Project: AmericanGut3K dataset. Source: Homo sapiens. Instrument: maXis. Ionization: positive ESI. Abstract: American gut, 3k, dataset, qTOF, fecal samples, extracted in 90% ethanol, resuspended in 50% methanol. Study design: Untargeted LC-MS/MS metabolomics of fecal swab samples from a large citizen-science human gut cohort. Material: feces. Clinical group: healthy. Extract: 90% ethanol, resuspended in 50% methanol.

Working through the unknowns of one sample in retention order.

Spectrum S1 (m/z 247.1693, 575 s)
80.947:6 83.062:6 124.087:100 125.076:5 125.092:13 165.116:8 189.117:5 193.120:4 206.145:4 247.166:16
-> Ion formula probably C16H23O2+. A better scan would help confirm this.

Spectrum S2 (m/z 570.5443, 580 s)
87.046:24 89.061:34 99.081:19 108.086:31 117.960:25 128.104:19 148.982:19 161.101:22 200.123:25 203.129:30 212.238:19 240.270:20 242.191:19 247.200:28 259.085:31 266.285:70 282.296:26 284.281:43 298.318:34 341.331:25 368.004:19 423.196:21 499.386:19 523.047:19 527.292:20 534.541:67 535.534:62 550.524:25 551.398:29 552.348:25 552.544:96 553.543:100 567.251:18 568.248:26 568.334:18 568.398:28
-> Ion formula probably C35H72NO4+.

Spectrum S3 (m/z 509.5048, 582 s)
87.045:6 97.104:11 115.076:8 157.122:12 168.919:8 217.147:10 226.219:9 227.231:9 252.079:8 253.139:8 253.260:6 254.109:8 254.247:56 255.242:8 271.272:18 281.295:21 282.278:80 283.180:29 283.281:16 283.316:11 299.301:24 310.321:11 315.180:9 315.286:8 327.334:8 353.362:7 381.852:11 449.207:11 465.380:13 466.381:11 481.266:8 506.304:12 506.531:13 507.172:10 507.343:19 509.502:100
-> Ion formula probably C32H65N2O2+. A better scan would help confirm this.

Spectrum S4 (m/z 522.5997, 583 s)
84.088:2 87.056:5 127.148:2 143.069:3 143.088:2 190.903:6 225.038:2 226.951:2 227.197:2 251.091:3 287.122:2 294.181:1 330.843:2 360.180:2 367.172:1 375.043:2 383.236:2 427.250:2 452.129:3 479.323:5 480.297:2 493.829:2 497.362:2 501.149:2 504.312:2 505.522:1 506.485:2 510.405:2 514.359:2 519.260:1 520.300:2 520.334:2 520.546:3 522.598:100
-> Ion formula probably C36H76N+. A better scan would help confirm this.

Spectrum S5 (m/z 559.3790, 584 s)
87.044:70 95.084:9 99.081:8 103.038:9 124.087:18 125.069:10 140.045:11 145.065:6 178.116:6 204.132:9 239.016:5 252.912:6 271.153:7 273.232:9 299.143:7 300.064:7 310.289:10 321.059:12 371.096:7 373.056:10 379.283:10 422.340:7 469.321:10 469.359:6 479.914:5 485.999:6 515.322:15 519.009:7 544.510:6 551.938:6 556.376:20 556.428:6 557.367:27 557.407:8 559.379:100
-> Small ions: 140.045 C5H6N3O2+, 103.038 C4H7O3+, 87.044 C4H7O2+.

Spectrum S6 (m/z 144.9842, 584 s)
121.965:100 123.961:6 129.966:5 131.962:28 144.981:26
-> Reads as inorganic or metal-containing ion. A better scan would help confirm this.

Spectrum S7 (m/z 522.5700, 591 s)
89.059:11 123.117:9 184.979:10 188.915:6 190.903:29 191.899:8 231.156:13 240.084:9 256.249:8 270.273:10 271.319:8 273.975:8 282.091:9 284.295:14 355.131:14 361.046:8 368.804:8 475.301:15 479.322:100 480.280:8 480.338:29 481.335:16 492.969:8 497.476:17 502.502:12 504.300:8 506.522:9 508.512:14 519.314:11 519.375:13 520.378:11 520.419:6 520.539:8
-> Small ions: 123.117 C9H15+, 89.059 C4H9O2+.

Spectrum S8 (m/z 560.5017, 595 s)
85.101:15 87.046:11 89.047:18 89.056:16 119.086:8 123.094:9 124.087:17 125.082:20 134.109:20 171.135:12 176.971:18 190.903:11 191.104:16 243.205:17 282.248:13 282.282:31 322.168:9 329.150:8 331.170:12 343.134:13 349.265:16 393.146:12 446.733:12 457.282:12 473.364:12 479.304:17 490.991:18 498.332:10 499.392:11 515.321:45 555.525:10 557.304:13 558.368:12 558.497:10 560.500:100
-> Ion formula C36H66NO3+; adduct and structure open. A better scan would help confirm this.

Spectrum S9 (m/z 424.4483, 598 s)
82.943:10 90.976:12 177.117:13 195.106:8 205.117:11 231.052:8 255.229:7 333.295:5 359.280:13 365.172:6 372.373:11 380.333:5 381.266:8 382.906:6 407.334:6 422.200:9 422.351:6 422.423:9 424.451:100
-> Ion formula probably C28H58NO+. A better scan would help confirm this.

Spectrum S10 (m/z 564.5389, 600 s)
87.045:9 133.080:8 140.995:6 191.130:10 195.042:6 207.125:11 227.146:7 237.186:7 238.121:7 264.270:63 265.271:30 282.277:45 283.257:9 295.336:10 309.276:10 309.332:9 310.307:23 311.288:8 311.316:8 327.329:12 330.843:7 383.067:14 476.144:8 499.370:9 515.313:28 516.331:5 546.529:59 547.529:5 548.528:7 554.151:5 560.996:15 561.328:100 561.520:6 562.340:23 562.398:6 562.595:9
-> Ion formula C36H70NO3+; adduct and structure open. A better scan would help confirm this.

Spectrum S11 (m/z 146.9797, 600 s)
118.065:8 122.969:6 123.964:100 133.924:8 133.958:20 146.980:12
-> Reads as inorganic or metal-containing ion.

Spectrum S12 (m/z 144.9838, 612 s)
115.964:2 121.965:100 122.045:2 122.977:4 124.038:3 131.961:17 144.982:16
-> Ion formula probably C5H2N2NaS+. A better scan would help confirm this. Much of the strong signal is not assigned to this ion.

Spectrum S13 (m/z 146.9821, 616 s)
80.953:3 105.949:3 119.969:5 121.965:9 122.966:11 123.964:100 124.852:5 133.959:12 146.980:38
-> Reads as inorganic or metal-containing ion.

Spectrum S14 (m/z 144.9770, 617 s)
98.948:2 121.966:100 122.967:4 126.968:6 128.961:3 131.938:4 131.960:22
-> Reads as inorganic or metal-containing ion.

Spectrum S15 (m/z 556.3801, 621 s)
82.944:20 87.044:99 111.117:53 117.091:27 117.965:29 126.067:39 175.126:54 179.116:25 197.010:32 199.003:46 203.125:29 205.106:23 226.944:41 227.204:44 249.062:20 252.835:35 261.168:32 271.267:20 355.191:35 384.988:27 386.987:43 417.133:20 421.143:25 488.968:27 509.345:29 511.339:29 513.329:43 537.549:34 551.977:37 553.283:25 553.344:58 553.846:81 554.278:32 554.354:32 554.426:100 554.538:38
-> Small ions: 117.091 C6H13O2+, 111.117 C8H15+, 87.044 C4H7O2+.
